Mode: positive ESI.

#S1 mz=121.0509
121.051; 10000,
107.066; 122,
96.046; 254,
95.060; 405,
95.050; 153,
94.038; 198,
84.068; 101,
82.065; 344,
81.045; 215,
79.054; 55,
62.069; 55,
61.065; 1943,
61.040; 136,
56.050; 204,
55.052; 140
Ion formula C5H5N4+; adduct and structure open. A better scan would help confirm this. Retention time: 577 s.

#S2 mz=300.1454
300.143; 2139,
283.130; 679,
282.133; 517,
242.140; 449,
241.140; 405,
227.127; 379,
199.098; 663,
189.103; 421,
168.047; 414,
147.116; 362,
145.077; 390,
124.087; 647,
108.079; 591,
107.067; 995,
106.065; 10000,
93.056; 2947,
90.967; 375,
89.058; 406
Tentative formulas, best first: C14H22NO6+ 0.50. Assuming C14H22NO6+: fragments: 282.133 C14H20NO5+, 106.065 C7H8N+. Retention time: 578 s.

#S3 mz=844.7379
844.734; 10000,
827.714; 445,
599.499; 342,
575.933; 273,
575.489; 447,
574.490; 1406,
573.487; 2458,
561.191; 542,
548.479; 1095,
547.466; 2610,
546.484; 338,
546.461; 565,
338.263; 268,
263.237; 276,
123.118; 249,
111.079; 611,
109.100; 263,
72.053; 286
Ion formula C53H98NO6+; adduct and structure open. Retention time: 579 s.

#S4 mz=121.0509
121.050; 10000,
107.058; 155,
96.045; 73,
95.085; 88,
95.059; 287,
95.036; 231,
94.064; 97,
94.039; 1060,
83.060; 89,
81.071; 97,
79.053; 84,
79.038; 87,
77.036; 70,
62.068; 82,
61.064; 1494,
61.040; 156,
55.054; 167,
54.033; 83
Best ion formula, uncertain: C5H5N4+. Retention time: 579 s.

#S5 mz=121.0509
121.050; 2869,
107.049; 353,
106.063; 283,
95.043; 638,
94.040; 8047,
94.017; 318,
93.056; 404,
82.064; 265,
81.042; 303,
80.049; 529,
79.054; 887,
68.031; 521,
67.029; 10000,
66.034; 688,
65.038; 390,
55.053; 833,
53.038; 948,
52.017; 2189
Best ion formula, uncertain: C5H5N4+. This spectrum alone may not be enough to confirm it. (p = 0.82). Retention time: 579 s.
Chance of each structure for C5H4N4 [M+H]+: Purine, c1ncc2nc[nH]c2n1, p=40% | 2,4,7,8-tetrazabicyclo[4.2.1]nona-1(8),2,4,6(9)-tetraene, C1=NC=Nc2cc1[nH]n2, p=8% | 2-(1H-azirin-2-yl)-1,3,5-triazine, C1=C(c2ncncn2)N1, p=3% | not listed, p=49%
Peaks: 121.050: precursor | 94.040: C4H4N3+ loss of HCN | 67.029: C3H3N2+ loss of C2H2N2 | 66.034: C4H4N+ loss of CHN3 | 52.017: C3H2N+ loss of C2H3N3

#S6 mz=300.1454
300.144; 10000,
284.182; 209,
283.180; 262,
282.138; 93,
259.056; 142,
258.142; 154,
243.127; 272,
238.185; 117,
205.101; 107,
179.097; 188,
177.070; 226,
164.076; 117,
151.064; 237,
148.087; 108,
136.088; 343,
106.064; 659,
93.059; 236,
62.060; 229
By mass alone: 148.087 C8H10N3+, 62.060 C2H8NO+. Retention time: 581 s.

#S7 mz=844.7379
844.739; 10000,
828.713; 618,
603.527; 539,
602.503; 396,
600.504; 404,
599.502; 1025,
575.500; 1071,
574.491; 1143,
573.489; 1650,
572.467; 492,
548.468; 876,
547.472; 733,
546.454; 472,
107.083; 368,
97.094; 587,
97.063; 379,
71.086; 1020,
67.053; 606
Ion formula C53H98NO6+; adduct and structure open. Retention time: 581 s.

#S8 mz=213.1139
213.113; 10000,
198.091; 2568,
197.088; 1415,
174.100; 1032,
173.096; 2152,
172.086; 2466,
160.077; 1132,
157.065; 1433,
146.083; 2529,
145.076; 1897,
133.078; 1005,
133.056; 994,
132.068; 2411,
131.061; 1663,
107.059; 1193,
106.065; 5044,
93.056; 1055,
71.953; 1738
Best ion formula, uncertain: C12H13N4+. Retention time: 582 s.

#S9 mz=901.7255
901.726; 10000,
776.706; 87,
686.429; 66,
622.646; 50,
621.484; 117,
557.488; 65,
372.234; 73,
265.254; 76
Best ion formula, uncertain: C57H98NaO6+. Retention time: 584 s.
Peaks: 901.726: precursor | 776.706: C53H92O3+• | 621.484: C39H66NaO4+ | 557.488: C35H66NaO3+

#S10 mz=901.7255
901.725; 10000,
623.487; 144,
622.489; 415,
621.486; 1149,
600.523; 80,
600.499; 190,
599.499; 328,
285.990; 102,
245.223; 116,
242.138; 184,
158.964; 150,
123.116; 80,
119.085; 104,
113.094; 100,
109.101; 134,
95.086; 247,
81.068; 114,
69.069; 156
Best ion formula, uncertain: C57H98NaO6+. Retention time: 585 s.
Peaks: 901.725: precursor | 599.499: C37H68NaO4+ | 123.116: C9H15+ | 119.085: C9H11+ | 109.101: C8H13+ | 95.086: C7H11+

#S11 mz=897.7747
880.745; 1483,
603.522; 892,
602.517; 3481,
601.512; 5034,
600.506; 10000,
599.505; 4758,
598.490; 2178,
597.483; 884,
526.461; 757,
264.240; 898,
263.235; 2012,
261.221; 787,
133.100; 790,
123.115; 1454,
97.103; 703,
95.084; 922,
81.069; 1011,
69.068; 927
Ion formula C57H102NO6+; adduct and structure open. What was isolated is the M+1 isotope of that ion. Retention time: 590 s.

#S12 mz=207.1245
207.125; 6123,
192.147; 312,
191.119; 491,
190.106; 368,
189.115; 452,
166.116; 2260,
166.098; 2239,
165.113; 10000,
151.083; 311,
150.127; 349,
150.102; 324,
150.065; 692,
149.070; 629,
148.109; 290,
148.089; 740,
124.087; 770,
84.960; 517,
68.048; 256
C10H15N4O+; most likely C10H14N4O as [M+H]+. No structure assigned. (p = 0.83). Retention time: 592 s.
Peaks: 207.125: precursor | 166.098: C8H12N3O+ loss of C2H3N | 165.113: C8H13N4+ loss of C2H2O | 149.070: C8H9N2O+ loss of C2H6N2 | 124.087: C6H10N3+ loss of C4H5NO

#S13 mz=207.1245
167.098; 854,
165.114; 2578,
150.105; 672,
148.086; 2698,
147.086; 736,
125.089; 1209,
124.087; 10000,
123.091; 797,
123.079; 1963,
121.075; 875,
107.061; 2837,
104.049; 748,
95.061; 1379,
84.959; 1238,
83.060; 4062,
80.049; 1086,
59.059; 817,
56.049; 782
C10H15N4O+; most likely C10H14N4O as [M+H]+. No structure assigned. (p = 0.77). Retention time: 592 s.
Peaks: 165.114: C8H13N4+ loss of C2H2O | 124.087: C6H10N3+ loss of C4H5NO | 123.091: C7H11N2+ loss of C3H4N2O | 123.079: C6H9N3+• | 121.075: C7H9N2+ loss of C3H6N2O | 107.061: C6H7N2+ | 104.049: C7H6N+ | 95.061: C5H7N2+ | 83.060: C4H7N2+ | 80.049: C5H6N+ | 56.049: C3H6N+

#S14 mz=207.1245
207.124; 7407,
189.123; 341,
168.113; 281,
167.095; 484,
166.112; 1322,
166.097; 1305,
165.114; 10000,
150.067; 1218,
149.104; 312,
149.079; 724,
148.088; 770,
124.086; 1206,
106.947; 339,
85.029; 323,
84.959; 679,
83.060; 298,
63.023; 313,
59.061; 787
C10H15N4O+; most likely C10H14N4O as [M+H]+. No structure assigned. (p = 0.82). Retention time: 595 s.
Peaks: 207.124: precursor | 166.097: C8H12N3O+ loss of C2H3N | 165.114: C8H13N4+ loss of C2H2O | 150.067: C7H8N3O+ loss of C3H7N | 124.086: C6H10N3+ loss of C4H5NO | 59.061: C2H7N2+

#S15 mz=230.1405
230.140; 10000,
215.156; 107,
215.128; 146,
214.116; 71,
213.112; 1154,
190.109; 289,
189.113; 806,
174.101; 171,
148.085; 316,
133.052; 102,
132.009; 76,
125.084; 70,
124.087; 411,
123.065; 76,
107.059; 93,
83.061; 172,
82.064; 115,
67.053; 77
Best ion formula, uncertain: C12H16N5+. (p = 0.76). Retention time: 597 s.
Peaks: 230.140: precursor | 213.112: C12H13N4+ loss of NH3 | 190.109: C9H12N5+ loss of C3H4 | 189.113: C10H13N4+ loss of C2H3N | 124.087: C6H10N3+ | 83.061: C4H7N2+ | 67.053: C5H7+

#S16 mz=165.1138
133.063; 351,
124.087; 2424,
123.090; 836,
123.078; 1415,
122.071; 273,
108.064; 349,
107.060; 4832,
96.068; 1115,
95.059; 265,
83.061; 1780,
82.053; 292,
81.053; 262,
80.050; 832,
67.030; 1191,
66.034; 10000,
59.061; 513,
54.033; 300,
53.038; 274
C8H13N4+; most likely C8H12N4 as [M+H]+. No structure assigned. (p = 0.86). Retention time: 599 s.
Chance of each structure for C8H12N4 [M+H]+: N-[(E)-ethylideneamino]-4,6-dimethylpyrimidin-2-amine, CC=NNc1nc(C)cc(C)n1, p=6% | N-[(Z)-ethylideneamino]-2,6-dimethylpyrimidin-4-amine, CC=NNc1cc(C)nc(C)n1, p=4% | N'-(4,6-dimethylpyrimidin-2-yl)ethanimidamide, CC(N)=Nc1nc(C)cc(C)n1, p=3% | not listed, p=87%
Peaks: 124.087: C6H10N3+ loss of C2H3N | 123.078: C6H9N3+• | 107.060: C6H7N2+ loss of C2H6N2 | 83.061: C4H7N2+ loss of C4H6N2 | 80.050: C5H6N+ loss of C3H7N3 | 66.034: C4H4N+ loss of C4H9N3 | 59.061: C2H7N2+

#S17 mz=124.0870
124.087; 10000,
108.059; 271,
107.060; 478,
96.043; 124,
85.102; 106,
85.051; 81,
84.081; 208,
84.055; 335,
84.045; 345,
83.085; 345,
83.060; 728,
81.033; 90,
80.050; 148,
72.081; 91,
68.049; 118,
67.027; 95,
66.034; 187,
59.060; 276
Ion formula C6H10N3+; adduct and structure open. A better scan would help confirm this. (p = 0.98). Retention time: 599 s.
Peaks: 124.087: precursor | 107.060: C6H7N2+ loss of NH3 | 84.081: C5H10N+ loss of CN2 | 84.055: C3H6N3+ loss of C3H4 | 83.060: C4H7N2+ loss of C2H3N | 80.050: C5H6N+ loss of CH4N2 | 68.049: C4H6N+ loss of C2H4N2 | 66.034: C4H4N+ loss of C2H6N2 | 59.060: C2H7N2+ loss of C4H3N

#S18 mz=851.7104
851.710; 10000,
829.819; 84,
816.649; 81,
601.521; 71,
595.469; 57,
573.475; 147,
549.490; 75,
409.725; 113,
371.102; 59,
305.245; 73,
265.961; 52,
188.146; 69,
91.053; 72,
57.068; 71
Best ion formula, uncertain: C53H96NaO6+. A better scan would help confirm this. Retention time: 605 s.

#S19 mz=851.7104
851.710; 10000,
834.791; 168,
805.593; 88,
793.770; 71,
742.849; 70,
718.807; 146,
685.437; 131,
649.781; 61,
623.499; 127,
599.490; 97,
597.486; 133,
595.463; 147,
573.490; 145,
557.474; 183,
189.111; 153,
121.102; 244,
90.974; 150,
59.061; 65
Best ion formula, uncertain: C53H96NaO6+. A better scan would help confirm this. Retention time: 608 s.

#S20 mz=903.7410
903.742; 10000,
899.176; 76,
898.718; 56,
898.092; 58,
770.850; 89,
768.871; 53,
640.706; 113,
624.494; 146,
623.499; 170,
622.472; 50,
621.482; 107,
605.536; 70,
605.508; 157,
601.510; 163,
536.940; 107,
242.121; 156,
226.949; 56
Ion formula C57H100NaO6+; adduct and structure open. A better scan would help confirm this. Retention time: 613 s.

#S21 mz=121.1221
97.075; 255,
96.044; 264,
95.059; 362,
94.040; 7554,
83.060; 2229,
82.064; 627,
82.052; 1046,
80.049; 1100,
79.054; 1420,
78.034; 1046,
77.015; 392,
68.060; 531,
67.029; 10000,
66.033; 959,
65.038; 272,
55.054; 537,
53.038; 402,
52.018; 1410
No annotation. Retention time: 615 s.

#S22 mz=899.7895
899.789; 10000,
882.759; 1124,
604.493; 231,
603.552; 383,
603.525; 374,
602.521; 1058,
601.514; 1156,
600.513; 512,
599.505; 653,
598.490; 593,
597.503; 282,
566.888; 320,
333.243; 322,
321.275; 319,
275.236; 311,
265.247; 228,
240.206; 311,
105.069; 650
Ion formula C57H104NO6+; adduct and structure open. What was isolated is the M+1 isotope of that ion. Retention time: 615 s.

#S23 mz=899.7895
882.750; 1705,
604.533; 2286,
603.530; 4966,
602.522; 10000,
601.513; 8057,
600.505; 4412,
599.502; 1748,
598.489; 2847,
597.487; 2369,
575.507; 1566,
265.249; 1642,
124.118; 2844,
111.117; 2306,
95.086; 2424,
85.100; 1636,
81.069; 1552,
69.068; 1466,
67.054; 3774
Ion formula C57H104NO6+; adduct and structure open. What was isolated is the M+1 isotope of that ion. Retention time: 615 s.

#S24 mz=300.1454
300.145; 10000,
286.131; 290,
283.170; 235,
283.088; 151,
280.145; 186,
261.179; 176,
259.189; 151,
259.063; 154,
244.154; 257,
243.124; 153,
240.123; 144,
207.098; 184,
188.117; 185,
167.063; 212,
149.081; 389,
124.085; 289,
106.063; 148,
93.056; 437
Neutral losses: C2H4O2 to 240.123. By mass alone: 149.081 C6H13O4+. Retention time: 615 s.

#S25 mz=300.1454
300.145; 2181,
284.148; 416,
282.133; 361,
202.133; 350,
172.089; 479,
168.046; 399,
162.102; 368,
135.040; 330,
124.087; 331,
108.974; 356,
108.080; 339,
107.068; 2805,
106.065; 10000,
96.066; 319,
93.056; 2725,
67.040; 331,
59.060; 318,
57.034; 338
Tentative formulas, best first: C14H22NO6+ 0.53. By mass alone: 106.065 C7H8N+. Retention time: 616 s.

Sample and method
Organism or sample type: Mus musculus
Study design: Metabolite profiles of mouse gastric antrum and corpus tissue are compared with their isolated glands. The design supports comparing antrum with corpus, and each tissue with its isolated glands.
Method: lipidomics CSH positive MS/MS
Material: gastric antrum isolated glands
Dataset: Metabolomics Workbench ST000354 - GNPS - Metabolite comparison of mouse gastric tissue and glands
Tags: Metabolomics Workbench, ST000354
